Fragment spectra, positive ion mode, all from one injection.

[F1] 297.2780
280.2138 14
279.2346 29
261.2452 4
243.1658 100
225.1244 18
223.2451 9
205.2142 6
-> Tentative composition C19H37O2+. A better scan would help confirm this. Much of the strong signal is not assigned to this ion. Observed at 28.7 min.

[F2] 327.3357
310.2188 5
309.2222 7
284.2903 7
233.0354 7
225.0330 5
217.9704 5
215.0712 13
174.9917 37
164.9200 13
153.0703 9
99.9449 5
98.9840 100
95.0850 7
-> By mass alone: 95.0850 C7H11+. Observed at 29.4 min.

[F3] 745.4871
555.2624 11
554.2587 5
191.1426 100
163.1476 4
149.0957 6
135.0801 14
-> Ranked ion formulas (unconfirmed): C43H69O10+ (score 0.27, explains 80%). Observed at 29.5 min.

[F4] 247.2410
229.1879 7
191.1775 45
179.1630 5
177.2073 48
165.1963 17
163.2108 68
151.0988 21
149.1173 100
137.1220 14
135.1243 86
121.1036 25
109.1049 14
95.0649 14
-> Composition C18H31+; not identified further. A better scan would help confirm this. Much of the strong signal is not assigned to this ion. Observed at 29.6 min.

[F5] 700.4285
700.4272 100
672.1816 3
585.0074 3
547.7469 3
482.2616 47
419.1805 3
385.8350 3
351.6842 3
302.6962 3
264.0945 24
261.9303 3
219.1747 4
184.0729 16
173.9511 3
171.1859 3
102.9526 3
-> Ranked ion formulas (unconfirmed): C35H68KNO8P+ (score 0.13, explains 63%). By mass alone: 171.1859 C10H23N2+. Observed at 29.6 min.

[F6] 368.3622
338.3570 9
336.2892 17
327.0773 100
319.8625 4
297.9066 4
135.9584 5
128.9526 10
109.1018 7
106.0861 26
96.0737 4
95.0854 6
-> By mass alone: 109.1018 C8H13+, 106.0861 C4H12NO2+, 95.0854 C7H11+. Observed at 29.8 min.

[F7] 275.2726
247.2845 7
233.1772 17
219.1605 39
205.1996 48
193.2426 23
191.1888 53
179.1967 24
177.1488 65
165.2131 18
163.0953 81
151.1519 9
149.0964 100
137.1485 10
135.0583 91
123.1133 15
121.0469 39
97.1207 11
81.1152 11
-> Composition C20H35+; not identified further. A better scan would help confirm this. Much of the strong signal is not assigned to this ion. Observed at 29.8 min.

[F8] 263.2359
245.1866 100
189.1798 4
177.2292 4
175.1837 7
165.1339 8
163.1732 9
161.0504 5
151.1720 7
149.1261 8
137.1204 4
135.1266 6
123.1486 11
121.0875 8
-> Composition C18H31O+; not identified further. A better scan would help confirm this. Much of the strong signal is not assigned to this ion. Observed at 29.9 min.

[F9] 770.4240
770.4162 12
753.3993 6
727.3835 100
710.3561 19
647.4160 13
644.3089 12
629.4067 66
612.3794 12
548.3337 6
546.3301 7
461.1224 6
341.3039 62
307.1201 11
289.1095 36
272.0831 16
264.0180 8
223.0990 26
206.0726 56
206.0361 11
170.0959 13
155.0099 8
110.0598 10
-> Precursor loses C2H8NO4P to 629.4067. By mass alone: 170.0959 C12H12N+. Observed at 30.0 min.

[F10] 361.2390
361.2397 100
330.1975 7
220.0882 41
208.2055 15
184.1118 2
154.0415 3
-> Ranked ion formulas (unconfirmed): C22H34ClN2+ (score 0.29, explains 100%). Precursor loses CH5N to 330.1975. Observed at 30.1 min.

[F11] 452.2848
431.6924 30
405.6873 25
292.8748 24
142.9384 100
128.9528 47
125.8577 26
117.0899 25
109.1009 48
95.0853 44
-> By mass alone: 109.1009 C8H13+, 95.0853 C7H11+. Observed at 30.1 min.

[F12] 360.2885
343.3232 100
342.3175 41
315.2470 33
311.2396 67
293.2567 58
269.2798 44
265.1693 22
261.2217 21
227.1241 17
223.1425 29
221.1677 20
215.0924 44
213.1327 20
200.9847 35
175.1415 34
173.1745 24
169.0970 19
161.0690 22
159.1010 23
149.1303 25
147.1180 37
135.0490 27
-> Composition C23H38NO2+; not identified further. A better scan would help confirm this. Much of the strong signal is not assigned to this ion. Observed at 30.2 min.

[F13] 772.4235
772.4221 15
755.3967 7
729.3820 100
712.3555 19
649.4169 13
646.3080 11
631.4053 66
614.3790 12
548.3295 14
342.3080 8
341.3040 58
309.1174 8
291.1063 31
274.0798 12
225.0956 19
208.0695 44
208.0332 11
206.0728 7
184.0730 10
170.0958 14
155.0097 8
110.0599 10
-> Precursor loses C2H8NO4P to 631.4053. By mass alone: 170.0958 C12H12N+, 110.0599 C6H8NO+. Observed at 30.2 min.

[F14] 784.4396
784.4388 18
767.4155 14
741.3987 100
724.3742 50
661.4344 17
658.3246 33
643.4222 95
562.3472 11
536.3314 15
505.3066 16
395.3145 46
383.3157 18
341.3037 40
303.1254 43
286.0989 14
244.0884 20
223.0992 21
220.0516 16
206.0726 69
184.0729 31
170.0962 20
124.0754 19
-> Precursor loses NH3 to 767.4155, C2H8NO4P to 643.4222. By mass alone: 170.0962 C12H12N+. Observed at 30.2 min.

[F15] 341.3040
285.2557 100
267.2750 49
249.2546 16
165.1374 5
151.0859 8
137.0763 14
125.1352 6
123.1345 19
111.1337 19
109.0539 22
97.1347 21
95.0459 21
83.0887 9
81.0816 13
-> Composition C21H41O3+; not identified further. A better scan would help confirm this. Observed at 30.3 min.

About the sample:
Organism or sample type: Mus musculus
Acquired on: LTQ Orbitrap Velos
Study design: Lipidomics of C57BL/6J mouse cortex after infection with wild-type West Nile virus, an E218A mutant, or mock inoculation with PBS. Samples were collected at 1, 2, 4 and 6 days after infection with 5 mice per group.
Treatment: mock (PBS)
Time: 4 days
Extract: MPLEx chloroform/methanol, lipid phase
Method: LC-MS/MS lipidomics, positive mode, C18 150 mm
Material: brain cortex
Strain: C57BL/6J
Title: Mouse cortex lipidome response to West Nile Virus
